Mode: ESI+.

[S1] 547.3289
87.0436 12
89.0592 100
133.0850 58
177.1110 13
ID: Likely dodecaethylene glycol, OCCOCCOCCOCCOCCOCCOCCOCCOCCOCCOCCOCCO (C24H50O13, [M+H]+). Estimated probability 0.84. RT = 4.2 min.
Fragment ions: m/z 87.0436 C4H7O2+; m/z 89.0592 C4H9O2+; m/z 133.0850 C6H13O3+; m/z 177.1110 C8H17O4+
Possible structures for C24H50O13 [M+H]+ (probability): 0.84 dodecaethylene glycol, OCCOCCOCCOCCOCCOCCOCCOCCOCCOCCOCCOCCO; 0.16 none of these

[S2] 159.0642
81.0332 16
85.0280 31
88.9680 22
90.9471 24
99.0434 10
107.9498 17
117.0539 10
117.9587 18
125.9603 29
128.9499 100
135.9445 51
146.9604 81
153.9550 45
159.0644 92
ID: Likely inorganic or metal-containing ion. Estimated probability 0.80. RT = 4.3 min

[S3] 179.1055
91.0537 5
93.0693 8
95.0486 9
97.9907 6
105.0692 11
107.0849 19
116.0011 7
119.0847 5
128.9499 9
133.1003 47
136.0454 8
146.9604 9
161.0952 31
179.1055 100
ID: Likely formula C11H14O2 ([M+H]+, ion C11H15O2+). Estimated probability 0.75. RT = 4.3 min.
Fragment ions: m/z 91.0537 C7H7+; m/z 93.0693 C7H9+; m/z 95.0486 C6H7O+; m/z 105.0692 C8H9+; m/z 107.0849 C8H11+; m/z 119.0847 C9H11+; m/z 133.1003 C10H13+; m/z 161.0952 C11H13O+; m/z 179.1055 C11H15O2+ precursor
Possible structures (probability): 0.19 Loliolide, CC1(C)CC(O)CC2(C)OC(=O)C=C12 as [M+H-H2O]+; 0.04 4a,7-dimethyl-6,8a-dihydro-5H-chromen-2-one, CC1=CC2OC(=O)C=CC2(C)CC1 as [M+H]+; 0.77 none of these

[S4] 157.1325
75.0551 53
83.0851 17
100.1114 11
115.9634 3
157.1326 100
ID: Tentatively 1-cyclohexyl-3-methylurea, CNC(=O)NC1CCCCC1 (C8H16N2O, [M+H]+). Estimated probability 0.61. RT = 4.3 min.
Fragment ions: m/z 75.0551 C2H7N2O+; m/z 83.0851 C6H11+; m/z 100.1114 C6H14N+; m/z 157.1326 C8H17N2O+ precursor
Possible structures for C8H16N2O [M+H]+ (probability): 0.61 1-cyclohexyl-3-methylurea, CNC(=O)NC1CCCCC1; 0.39 none of these

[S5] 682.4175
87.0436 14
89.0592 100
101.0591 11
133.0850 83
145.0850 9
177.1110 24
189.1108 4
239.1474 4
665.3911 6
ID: Likely formula C29H60O16 ([M+NH4]+, ion C29H64NO16+). Estimated probability 0.79. RT = 4.3 min.
Fragment ions: m/z 87.0436 C4H7O2+; m/z 89.0592 C4H9O2+; m/z 101.0591 C5H9O2+; m/z 133.0850 C6H13O3+; m/z 145.0850 C7H13O3+; m/z 177.1110 C8H17O4+; m/z 189.1108 C9H17O4+; m/z 239.1474 C10H23O6+; m/z 665.3911 C29H61O16+
Possible structures for C29H60O16 [M+NH4]+ (probability): 0.09 OCCOCCOCCOCCOCCOCCOCCOCC(O)COCCOCCOCCOCCOCCOCCO (in silico); 0.05 COC(O)COCCOCCOCCOCCOCCOCCOCCOCCOCCOCCOCCOCCOCCO; 0.03 OCCOCCOCCOCCOCCOCCOCC(O)CC(O)COCCOCCOCCOCCOCCOCCO (in silico); 0.83 none of these

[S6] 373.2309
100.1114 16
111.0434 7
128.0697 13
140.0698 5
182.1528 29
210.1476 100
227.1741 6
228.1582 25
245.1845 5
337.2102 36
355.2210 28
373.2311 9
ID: Likely O=C(O)CCCCC(=O)NCCCCCCNC(=O)CCCCC(=O)O (C18H32N2O6, [M+H]+). Estimated probability 0.75. RT = 4.4 min.
Fragment ions: m/z 100.1114 C6H14N+; m/z 111.0434 C6H7O2+; m/z 128.0697 C6H10NO2+; m/z 140.0698 C7H10NO2+; m/z 182.1528 C11H20NO+; m/z 210.1476 C12H20NO2+; m/z 227.1741 C12H23N2O2+; m/z 228.1582 C12H22NO3+; m/z 245.1845 C12H25N2O3+; m/z 337.2102 C18H29N2O4+; m/z 355.2210 C18H31N2O5+; m/z 373.2311 C18H33N2O6+ precursor
Possible structures for C18H32N2O6 [M+H]+ (probability): 0.75 O=C(O)CCCCC(=O)NCCCCCCNC(=O)CCCCC(=O)O; 0.25 none of these

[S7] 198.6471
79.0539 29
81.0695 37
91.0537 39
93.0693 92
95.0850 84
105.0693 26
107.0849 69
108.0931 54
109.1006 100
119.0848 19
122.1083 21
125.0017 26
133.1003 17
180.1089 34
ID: No annotation. RT = 4.4 min

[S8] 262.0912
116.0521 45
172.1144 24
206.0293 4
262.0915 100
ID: Tentative composition C11H20NO2S2+. Estimated probability 0.61. RT = 4.4 min.
Fragment ions: m/z 116.0521 C5H10NS+; m/z 172.1144 C9H18NS+; m/z 206.0293 C7H12NO2S2+; m/z 262.0915 C11H20NO2S2+ precursor

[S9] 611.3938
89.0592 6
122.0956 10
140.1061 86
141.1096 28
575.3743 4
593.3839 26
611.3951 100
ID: Neutral losses: H2O to 593.3839. Small ions: 140.1061 C8H14NO+, 122.0956 C8H12N+, 89.0592 C4H9O2+. RT = 4.4 min

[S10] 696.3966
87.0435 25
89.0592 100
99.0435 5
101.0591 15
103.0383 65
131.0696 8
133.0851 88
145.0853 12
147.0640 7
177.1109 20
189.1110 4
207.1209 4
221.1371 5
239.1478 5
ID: Ranked ion formulas (unconfirmed): C29H62NO17+ (score 0.52, explains 95%). Top candidate: [M+NH4]+ of C29H58O17. If C29H62NO17+: assigned ions: 239.1478 C10H23O6+, 221.1371 C10H21O5+, 207.1209 C9H19O5+, 189.1110 C9H17O4+, 177.1109 C8H17O4+, 147.0640 C6H11O4+, 145.0853 C7H13O3+, 133.0851 C6H13O3+, 131.0696 C6H11O3+, 103.0383 C4H7O3+, 101.0591 C5H9O2+, 99.0435 C5H7O2+, 89.0592 C4H9O2+, 87.0435 C4H7O2+. RT = 4.5 min

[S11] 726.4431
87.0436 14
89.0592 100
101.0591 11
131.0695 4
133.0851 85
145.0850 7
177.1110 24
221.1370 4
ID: Likely formula C31H64O17 ([M+NH4]+, ion C31H68NO17+). Class: Glycerolipids. Estimated probability 0.81. RT = 4.5 min.
Fragment ions: m/z 87.0436 C4H7O2+; m/z 89.0592 C4H9O2+; m/z 101.0591 C5H9O2+; m/z 131.0695 C6H11O3+; m/z 133.0851 C6H13O3+; m/z 145.0850 C7H13O3+; m/z 177.1110 C8H17O4+; m/z 221.1370 C10H21O5+
Possible structures for C31H64O17 [M+NH4]+ (probability): 0.07 OCCOCCOCCOCCOCCOCCOCCOCC(O)COCCOCCOCCOCCOCCOCCOCCO (in silico); 0.03 OCCOCCOCCOCCOCCOCCOCCOCCOCC(O)COCCOCCOCCOCCOCCOCCO (in silico); 0.90 none of these

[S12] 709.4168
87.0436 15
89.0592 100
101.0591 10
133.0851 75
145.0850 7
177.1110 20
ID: Tentative composition C31H65O17+. Another ion of the same compound would help confirm this. Estimated probability 0.86. RT = 4.5 min.
Fragment ions: m/z 87.0436 C4H7O2+; m/z 89.0592 C4H9O2+; m/z 101.0591 C5H9O2+; m/z 133.0851 C6H13O3+; m/z 145.0850 C7H13O3+; m/z 177.1110 C8H17O4+

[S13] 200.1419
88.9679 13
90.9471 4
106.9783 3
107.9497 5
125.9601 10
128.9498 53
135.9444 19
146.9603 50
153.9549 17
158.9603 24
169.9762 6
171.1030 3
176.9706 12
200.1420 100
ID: Likely inorganic or metal-containing ion. Estimated probability 0.80. RT = 4.5 min

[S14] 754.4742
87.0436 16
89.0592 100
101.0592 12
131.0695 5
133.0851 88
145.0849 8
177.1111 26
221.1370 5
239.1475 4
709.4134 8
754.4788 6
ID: Tentatively OCCCOCCOCCOCCOCCOCCOCCOCCOCCOCCOCCOCCOCCOCCOCCOCCO or a related isomer (C33H68O17, [M+NH4]+). Estimated probability 0.51. RT = 4.5 min.
Fragment ions: m/z 87.0436 C4H7O2+; m/z 89.0592 C4H9O2+; m/z 101.0592 C5H9O2+; m/z 131.0695 C6H11O3+; m/z 133.0851 C6H13O3+; m/z 145.0849 C7H13O3+; m/z 177.1111 C8H17O4+; m/z 221.1370 C10H21O5+; m/z 239.1475 C10H23O6+; m/z 754.4788 C33H72NO17+ precursor
Possible structures for C33H68O17 [M+NH4]+ (probability): 0.30 COCCOCCOCCOCCOCCOCCOCCOCCOCCOCCOCCOCCOCCOCCOCCOCCO; 0.04 OCCCOCCOCCOCCOCCOCCOCCOCCOCCOCCOCCOCCOCCOCCOCCOCCO; 0.66 none of these

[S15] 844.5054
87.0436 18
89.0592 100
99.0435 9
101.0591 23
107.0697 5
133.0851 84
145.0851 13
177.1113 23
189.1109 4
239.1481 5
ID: Tentative composition C36H78NO20+. Estimated probability 0.62. RT = 4.5 min.
Fragment ions: m/z 87.0436 C4H7O2+; m/z 89.0592 C4H9O2+; m/z 99.0435 C5H7O2+; m/z 101.0591 C5H9O2+; m/z 107.0697 C4H11O3+; m/z 133.0851 C6H13O3+; m/z 145.0851 C7H13O3+; m/z 177.1113 C8H17O4+; m/z 189.1109 C9H17O4+; m/z 239.1481 C10H23O6+

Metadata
Source given for the study: environmental samples
MS platform: Q Exactive
Preparation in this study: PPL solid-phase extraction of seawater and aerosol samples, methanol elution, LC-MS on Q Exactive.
Run details: time: bloom 2B; extract: PPL solid-phase extraction, methanol elution
Title: IIN - MART2018 Sea Spray Aerosol
